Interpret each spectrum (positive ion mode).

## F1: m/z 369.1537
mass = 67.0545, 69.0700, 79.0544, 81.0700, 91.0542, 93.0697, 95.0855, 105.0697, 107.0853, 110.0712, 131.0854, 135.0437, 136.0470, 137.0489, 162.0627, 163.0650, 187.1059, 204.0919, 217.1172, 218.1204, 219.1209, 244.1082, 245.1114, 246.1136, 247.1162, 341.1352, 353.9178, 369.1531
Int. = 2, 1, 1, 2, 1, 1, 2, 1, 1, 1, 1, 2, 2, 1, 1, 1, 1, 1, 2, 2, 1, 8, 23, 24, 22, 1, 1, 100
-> Fragments with one fitting formula: 105.0697 C8H9+, 95.0855 C7H11+, 91.0542 C7H7+, 81.0700 C6H9+, 67.0545 C5H7+. Elutes at 4.2 min.

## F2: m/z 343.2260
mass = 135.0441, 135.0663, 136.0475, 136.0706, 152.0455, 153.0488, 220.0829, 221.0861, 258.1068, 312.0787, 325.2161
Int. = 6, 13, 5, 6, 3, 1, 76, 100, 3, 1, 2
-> Likely siloxane background ion. Elutes at 4.2 min.

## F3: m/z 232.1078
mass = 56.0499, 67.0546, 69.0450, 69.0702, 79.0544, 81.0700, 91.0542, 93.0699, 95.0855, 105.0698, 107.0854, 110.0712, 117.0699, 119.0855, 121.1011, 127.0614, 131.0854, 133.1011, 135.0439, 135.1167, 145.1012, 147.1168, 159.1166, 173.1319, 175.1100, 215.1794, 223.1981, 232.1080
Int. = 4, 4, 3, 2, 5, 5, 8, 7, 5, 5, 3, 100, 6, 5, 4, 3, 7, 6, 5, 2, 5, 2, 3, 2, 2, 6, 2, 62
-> Best ion formula, uncertain: C12H14N3O2+. The call may need more than this one scan. Elutes at 4.2 min.
Chance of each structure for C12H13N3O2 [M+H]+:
- Preclathridine A, Cn1cc(Cc2ccc3c(c2)OCO3)nc1N: 0.28
- 4-(1,3-benzodioxol-5-ylmethyl)-5-methyl-1H-imidazol-2-amine, Cc1[nH]c(N)nc1Cc1ccc2c(c1)OCO2: 0.17
- not listed: 0.55

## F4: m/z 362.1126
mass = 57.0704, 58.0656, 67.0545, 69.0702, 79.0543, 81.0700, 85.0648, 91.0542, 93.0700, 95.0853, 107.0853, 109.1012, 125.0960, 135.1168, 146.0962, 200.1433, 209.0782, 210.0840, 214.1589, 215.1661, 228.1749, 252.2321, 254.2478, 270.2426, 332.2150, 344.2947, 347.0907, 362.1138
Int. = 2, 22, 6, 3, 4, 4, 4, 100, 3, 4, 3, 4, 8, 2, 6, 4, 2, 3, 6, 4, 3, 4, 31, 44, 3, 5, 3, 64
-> Fragments with one fitting formula: 146.0962 C10H12N+, 125.0960 C8H13O+, 91.0542 C7H7+, 67.0545 C5H7+, 58.0656 C3H8N+. Often a marker: 91.0542 (benzyl or tropylium); isomers are possible. Elutes at 4.3 min.

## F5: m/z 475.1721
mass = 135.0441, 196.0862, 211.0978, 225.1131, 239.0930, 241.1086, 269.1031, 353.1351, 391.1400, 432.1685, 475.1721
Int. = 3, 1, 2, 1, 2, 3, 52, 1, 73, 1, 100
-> No confident match or formula. Elutes at 4.3 min.

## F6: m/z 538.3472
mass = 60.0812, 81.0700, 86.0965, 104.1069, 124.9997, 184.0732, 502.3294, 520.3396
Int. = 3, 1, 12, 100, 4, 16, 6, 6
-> Fragments with one fitting formula: 104.1069 C5H14NO+, 86.0965 C5H12N+. Often a marker: 104.1069 (choline); isomers are possible. Elutes at 4.3 min.

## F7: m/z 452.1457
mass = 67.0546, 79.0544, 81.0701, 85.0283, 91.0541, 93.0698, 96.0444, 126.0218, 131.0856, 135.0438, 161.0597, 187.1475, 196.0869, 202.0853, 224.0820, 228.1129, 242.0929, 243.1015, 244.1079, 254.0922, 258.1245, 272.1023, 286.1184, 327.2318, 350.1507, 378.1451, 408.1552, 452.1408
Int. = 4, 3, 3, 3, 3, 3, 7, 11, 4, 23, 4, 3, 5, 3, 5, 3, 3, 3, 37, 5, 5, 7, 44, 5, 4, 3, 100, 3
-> Formula candidates: C23H22N3O7+, score 0.35. Losses from the precursor: CO2 to 408.1552. Fragments with one fitting formula: 96.0444 C5H6NO+. Elutes at 4.4 min.

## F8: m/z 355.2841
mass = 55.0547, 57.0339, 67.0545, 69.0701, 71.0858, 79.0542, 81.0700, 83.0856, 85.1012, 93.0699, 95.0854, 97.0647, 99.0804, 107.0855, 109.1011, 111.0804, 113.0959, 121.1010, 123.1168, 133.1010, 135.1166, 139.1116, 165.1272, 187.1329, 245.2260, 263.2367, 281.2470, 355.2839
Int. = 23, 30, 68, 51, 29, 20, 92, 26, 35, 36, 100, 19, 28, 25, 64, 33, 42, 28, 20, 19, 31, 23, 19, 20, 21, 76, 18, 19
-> C21H39O4+; most likely C21H38O4 as [M+H]+. No structure assigned. Elutes at 4.4 min.

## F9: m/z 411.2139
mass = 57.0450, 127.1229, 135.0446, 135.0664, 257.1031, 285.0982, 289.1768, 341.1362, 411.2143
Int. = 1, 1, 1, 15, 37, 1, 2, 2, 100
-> Formula candidates: C21H27N6O3+, score 0.59. The first would be C21H26N6O3 as [M+H]+. If C21H27N6O3+: assigned ions: 341.1362 C16H17N6O3+, 289.1768 C14H21N6O+, 257.1031 C13H13N4O2+, 135.0664 C6H7N4+. Elutes at 4.4 min.

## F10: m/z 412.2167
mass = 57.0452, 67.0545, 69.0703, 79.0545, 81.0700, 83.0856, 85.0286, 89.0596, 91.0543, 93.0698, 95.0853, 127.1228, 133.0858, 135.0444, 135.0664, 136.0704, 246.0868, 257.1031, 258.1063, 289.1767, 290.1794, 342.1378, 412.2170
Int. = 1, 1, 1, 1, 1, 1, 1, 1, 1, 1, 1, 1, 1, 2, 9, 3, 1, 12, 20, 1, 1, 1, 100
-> Fragments with one fitting formula: 135.0664 C6H7N4+, 95.0853 C7H11+, 91.0543 C7H7+. Elutes at 4.4 min.

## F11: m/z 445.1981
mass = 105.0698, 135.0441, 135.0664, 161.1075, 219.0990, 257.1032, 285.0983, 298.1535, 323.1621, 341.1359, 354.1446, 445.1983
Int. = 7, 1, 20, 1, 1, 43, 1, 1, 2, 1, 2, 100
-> Formula candidates: C24H25N6O3+, score 0.22. Fragments with one fitting formula: 135.0664 C6H7N4+, 105.0698 C8H9+. Elutes at 4.4 min.

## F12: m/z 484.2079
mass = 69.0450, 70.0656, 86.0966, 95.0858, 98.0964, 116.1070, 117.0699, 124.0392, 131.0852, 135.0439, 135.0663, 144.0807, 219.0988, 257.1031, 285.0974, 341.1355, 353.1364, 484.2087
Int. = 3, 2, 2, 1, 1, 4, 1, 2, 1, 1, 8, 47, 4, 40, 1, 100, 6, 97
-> Fragments with one fitting formula: 144.0807 C10H10N+, 135.0663 C6H7N4+. Elutes at 4.4 min.

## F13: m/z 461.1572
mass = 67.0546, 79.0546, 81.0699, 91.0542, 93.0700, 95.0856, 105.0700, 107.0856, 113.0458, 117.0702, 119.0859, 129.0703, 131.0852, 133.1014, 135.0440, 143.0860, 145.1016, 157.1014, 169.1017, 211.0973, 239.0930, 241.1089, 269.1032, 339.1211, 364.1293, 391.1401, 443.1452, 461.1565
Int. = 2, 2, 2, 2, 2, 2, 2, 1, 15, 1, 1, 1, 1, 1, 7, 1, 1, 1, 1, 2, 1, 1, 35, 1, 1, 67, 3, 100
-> Unassigned. Elutes at 4.4 min.

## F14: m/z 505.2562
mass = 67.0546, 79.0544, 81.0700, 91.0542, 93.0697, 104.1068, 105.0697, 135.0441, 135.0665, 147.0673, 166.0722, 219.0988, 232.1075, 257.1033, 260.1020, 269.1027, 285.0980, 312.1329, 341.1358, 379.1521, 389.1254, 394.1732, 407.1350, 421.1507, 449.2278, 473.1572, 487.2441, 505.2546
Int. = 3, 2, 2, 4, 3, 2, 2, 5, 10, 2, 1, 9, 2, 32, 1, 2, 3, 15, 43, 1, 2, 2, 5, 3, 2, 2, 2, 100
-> Formula candidates: C27H33N6O4+, score 0.17. Fragments with one fitting formula: 135.0665 C6H7N4+, 105.0697 C8H9+, 93.0697 C7H9+, 91.0542 C7H7+, 67.0546 C5H7+. Elutes at 4.4 min.

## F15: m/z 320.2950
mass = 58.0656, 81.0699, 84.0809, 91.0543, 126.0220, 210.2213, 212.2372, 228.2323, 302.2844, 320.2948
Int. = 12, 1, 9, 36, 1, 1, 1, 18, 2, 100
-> Fragments: 302.2844 C21H36N+, 228.2323 C14H30NO+, 212.2372 C14H30N+, 91.0543 C7H7+, 84.0809 C5H10N+, 58.0656 C3H8N+. C21H38NO+; most likely C21H38NO as [M]+. No structure assigned. Likely class: Benzene and substituted derivatives. Elutes at 4.5 min.
Chance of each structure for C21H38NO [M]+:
- benzyl-(12-hydroxydodecyl)-dimethylazanium, C[N+](C)(CCCCCCCCCCCCO)Cc1ccccc1: 0.30
- benzyl-(2-hydroxydodecyl)-dimethylazanium, CCCCCCCCCCC(O)C[N+](C)(C)Cc1ccccc1: 0.12
- benzyl-(11-hydroxydodecyl)-dimethylazanium, CC(O)CCCCCCCCCC[N+](C)(C)Cc1ccccc1: 0.10
- not listed: 0.48

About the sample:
Source given for the study: environmental samples
Mass spectrometer: Q Exactive
Preparation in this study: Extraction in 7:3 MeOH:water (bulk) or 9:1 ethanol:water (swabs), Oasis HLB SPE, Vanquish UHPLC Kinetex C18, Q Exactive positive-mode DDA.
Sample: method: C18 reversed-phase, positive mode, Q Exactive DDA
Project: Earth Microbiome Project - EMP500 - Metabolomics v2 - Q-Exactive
